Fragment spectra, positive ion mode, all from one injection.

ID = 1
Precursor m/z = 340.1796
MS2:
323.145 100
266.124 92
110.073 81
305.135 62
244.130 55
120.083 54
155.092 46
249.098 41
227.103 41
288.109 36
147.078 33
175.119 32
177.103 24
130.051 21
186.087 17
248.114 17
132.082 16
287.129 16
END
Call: Small ions: 130.051 C5H8NO3+. It comes off at 3.4 min.

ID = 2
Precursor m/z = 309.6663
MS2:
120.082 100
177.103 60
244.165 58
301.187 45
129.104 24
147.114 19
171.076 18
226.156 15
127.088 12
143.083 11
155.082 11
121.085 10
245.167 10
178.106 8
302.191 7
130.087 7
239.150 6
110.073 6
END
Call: Unknown. It comes off at 3.6 min.

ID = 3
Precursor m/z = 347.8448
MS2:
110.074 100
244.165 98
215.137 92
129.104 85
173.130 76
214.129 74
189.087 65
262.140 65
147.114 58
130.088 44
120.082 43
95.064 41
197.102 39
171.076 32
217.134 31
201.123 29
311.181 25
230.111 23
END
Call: Small ions: 120.082 C8H10N+. Often a marker: 120.082 (phenylalanine immonium); isomers are possible. It comes off at 3.4 min.

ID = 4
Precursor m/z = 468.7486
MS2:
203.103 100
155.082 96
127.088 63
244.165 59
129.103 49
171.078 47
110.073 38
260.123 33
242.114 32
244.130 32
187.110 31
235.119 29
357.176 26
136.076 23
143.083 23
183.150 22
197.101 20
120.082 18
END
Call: Small ions: 136.076 C8H10NO+, 129.103 C6H13N2O+. Often a marker: 136.076 (tyrosine immonium); isomers are possible. It comes off at 3.6 min.

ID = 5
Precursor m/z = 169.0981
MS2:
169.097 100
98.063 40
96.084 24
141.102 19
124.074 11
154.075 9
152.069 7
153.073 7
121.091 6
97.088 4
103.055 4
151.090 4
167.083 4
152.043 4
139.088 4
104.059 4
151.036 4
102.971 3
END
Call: The ion is C8H13N2O2+. A better scan would help confirm this. It comes off at 3.1 min.

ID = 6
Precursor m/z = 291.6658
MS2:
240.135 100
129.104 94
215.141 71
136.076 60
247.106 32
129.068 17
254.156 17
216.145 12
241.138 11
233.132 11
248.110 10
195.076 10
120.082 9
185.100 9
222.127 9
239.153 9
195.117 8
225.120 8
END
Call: Not annotated. It comes off at 3.1 min.

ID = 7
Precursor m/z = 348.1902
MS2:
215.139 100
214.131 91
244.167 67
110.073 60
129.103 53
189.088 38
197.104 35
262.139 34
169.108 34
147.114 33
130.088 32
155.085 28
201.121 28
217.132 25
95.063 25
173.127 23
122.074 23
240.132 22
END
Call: Small ions: 169.108 C7H13N4O+, 129.103 C6H13N2O+. It comes off at 3.4 min.

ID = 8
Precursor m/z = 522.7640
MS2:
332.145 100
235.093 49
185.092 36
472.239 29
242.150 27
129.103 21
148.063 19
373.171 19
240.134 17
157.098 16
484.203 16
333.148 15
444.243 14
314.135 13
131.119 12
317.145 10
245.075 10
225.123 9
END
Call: Small ions: 131.119 C6H15N2O+, 129.103 C6H13N2O+. It comes off at 3.6 min.

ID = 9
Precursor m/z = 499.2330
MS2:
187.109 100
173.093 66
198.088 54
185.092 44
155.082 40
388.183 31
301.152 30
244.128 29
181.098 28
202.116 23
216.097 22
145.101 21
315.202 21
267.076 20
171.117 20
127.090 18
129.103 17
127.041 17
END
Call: Small ions: 171.117 C13H15+, 145.101 C11H13+, 129.103 C6H13N2O+. It comes off at 3.0 min.

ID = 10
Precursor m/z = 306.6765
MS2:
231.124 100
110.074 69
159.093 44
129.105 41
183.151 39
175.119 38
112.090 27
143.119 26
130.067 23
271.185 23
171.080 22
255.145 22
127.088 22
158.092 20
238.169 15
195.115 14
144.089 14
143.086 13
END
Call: No annotation. It comes off at 3.2 min.

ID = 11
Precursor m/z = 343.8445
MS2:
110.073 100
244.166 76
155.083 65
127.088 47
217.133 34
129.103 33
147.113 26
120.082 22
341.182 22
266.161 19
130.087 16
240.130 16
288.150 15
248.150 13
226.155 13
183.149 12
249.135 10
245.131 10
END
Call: Small ions: 130.087 C6H12NO2+, 129.103 C6H13N2O+, 127.088 C6H11N2O+. It comes off at 3.4 min.

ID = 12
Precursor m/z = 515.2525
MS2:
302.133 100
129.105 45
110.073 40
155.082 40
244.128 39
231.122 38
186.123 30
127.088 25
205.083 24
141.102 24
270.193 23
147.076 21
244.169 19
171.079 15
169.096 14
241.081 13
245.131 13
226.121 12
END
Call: Small ions: 147.076 C5H11N2O3+, 127.088 C6H11N2O+. It comes off at 3.2 min.

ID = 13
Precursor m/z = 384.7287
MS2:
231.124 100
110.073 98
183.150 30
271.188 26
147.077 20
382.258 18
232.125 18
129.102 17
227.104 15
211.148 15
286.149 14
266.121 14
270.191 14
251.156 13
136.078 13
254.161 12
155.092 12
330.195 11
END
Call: Small ions: 147.077 C5H11N2O3+. It comes off at 3.2 min.

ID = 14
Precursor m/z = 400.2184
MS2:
187.108 100 [C8H15N2O3+]
127.088 73
244.130 66 [C10H18N3O4+]
129.105 42
155.084 31
181.099 26
188.108 23 [C12H14NO+]
110.074 16
157.098 15 [C7H13N2O2+]
169.135 15 [C9H17N2O+]
353.186 13
147.075 12
227.103 12 [C10H15N2O4+]
382.208 12 [C17H28N5O5+]
156.080 11
167.084 10
245.079 10 [C9H13N2O6+]
171.079 8
END
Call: Likely formula C17H29N5O6 ([M+H]+, ion C17H30N5O6+). It comes off at 3.0 min.

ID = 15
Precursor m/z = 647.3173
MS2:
583.318 100 [C25H43N8O8+]
647.318 70 [C26H47N8O9S+ precursor]
584.321 29
566.293 17 [C25H40N7O8+]
244.139 15
272.135 14
229.154 12
255.108 10
470.234 9
227.113 7 [C8H19O7+]
556.296 7 [C25H42N5O9+]
585.323 5
567.296 5
534.232 4 [C20H36N7O8S+]
355.174 4
END
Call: Tentative composition C26H47N8O9S+. It comes off at 3.4 min.

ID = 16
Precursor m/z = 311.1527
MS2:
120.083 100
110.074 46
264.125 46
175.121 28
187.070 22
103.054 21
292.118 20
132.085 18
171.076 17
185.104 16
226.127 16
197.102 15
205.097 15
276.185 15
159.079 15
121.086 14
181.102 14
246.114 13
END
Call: Small ions: 103.054 C8H7+. It comes off at 3.0 min.

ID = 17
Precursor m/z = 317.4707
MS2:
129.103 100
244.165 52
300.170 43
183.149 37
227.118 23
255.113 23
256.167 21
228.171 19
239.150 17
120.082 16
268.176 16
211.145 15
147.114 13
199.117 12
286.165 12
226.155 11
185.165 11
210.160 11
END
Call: No confident match or formula. It comes off at 3.7 min.

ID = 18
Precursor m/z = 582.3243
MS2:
129.104 100
215.140 77 [C10H19N2O3+]
582.323 41 [C26H44N7O8+ precursor]
240.135 32 [C11H18N3O3+]
351.163 15 [C11H23N6O7+]
129.068 11
216.144 10
240.102 8 [C15H14NO2+]
130.107 8
465.252 8
343.237 8
195.078 7 [C9H11N2O3+]
368.188 6 [C11H26N7O7+]
483.251 5
181.135 5 [C10H17N2O+]
212.106 5
333.156 4
END
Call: Likely formula C26H43N7O8 ([M+H]+, ion C26H44N7O8+). Class: Polypeptides. It comes off at 3.0 min.

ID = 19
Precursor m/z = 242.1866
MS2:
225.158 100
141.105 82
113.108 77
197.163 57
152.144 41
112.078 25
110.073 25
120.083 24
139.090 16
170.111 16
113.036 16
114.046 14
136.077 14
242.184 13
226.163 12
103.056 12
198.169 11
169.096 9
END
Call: Small ions: 152.144 C10H18N+, 113.108 C6H13N2+. It comes off at 3.2 min.

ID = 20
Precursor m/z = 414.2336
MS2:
155.083 100
147.077 57 [C5H11N2O3+]
130.051 29 [C5H8NO3+]
244.131 21 [C10H18N3O4+]
286.151 21 [C11H20N5O4+]
127.088 19 [C6H11N2O+]
268.163 17
260.160 13 [C11H22N3O4+]
414.239 12 [C18H32N5O6+ precursor]
143.119 10 [C7H15N2O+]
156.084 9
240.171 9 [C12H22N3O2+]
166.089 8
110.072 7 [C5H8N3+]
209.092 7 [C10H13N2O3+]
269.167 6
269.128 6 [C16H17N2O2+]
129.105 5
END
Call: The ion is C18H32N5O6+. Class: Polypeptides. It comes off at 3.3 min.

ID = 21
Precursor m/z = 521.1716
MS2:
217.083 100 [C8H13N2O5+]
259.092 90 [C10H15N2O6+]
245.077 77 [C9H13N2O6+]
241.082 67 [C10H13N2O5+]
102.058 33
148.062 23
199.072 19 [C8H11N2O4+]
260.092 16 [C14H14NO4+]
130.049 16 [C5H8NO3+]
182.046 16 [C8H8NO4+]
218.086 10
129.103 10 [C6H13N2O+]
231.097 10 [C9H15N2O5+]
143.120 9
171.075 9
244.166 8 [C11H22N3O3+]
374.118 8
195.073 8 [C4H11N4O5+]
END
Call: Likely formula C19H28N4O13 ([M+H]+, ion C19H29N4O13+). It comes off at 3.2 min.
Candidates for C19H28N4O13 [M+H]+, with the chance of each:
0.09 NC(CC(=O)O)C(=O)NC(CCC(=O)O)C(=O)NC(CCC(=O)O)C(=O)NC(CCC(=O)O)C(=O)O (in silico)
0.03 NC(CC(=O)O)C(=O)NC(CCC(=O)O)C(=O)NC(CCC(=O)NC(CCC(=O)O)C(=O)O)C(=O)O (in silico)
0.88 other

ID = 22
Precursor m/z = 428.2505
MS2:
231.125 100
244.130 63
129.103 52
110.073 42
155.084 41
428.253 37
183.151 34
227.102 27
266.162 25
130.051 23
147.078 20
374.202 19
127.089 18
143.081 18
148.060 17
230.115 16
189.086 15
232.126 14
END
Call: Small ions: 143.081 C6H11N2O2+, 130.051 C5H8NO3+, 129.103 C6H13N2O+. It comes off at 3.3 min.

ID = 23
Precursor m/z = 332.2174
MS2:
185.166 100 [C10H21N2O+]
129.105 29
110.075 26
219.133 20
201.123 19 [C9H17N2O3+]
130.052 18 [C8H6N2+•]
186.166 17
120.081 14 [C8H10N+]
171.079 12 [C10H9N3+•]
213.157 10
120.064 9
181.097 9 [C9H13N2O2+]
299.230 8
112.093 8
131.062 8
199.107 8
175.121 7
122.074 7
END
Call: Tentative composition C15H30N3O5+. It comes off at 3.1 min.
Candidates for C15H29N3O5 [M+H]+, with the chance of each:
0.14 Leu-Val-Thr, CC(C)CC(N)C(=O)NC(C(=O)NC(C(=O)O)C(C)O)C(C)C
0.86 other

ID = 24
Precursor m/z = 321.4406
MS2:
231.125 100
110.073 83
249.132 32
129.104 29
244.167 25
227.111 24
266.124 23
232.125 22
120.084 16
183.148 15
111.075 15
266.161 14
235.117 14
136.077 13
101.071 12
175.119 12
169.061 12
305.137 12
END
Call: Small ions: 101.071 C4H9N2O+. It comes off at 3.3 min.

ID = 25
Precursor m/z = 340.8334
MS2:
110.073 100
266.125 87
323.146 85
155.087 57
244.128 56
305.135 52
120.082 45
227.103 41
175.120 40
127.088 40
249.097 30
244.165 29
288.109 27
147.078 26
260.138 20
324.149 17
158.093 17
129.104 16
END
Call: Small ions: 127.088 C6H11N2O+. It comes off at 3.4 min.

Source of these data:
Organism or sample type: Cutibacterium acnes
Acquired on: maXis
Preparation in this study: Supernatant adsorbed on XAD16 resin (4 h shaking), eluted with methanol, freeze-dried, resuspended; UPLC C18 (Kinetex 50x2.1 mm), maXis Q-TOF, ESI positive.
Treatment: monoculture
Method: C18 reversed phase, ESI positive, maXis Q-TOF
Setting: anaerobic culture
Material: culture supernatant XAD16 extract
Medium: BHI liquid medium
Strain: KPA171202
Dataset: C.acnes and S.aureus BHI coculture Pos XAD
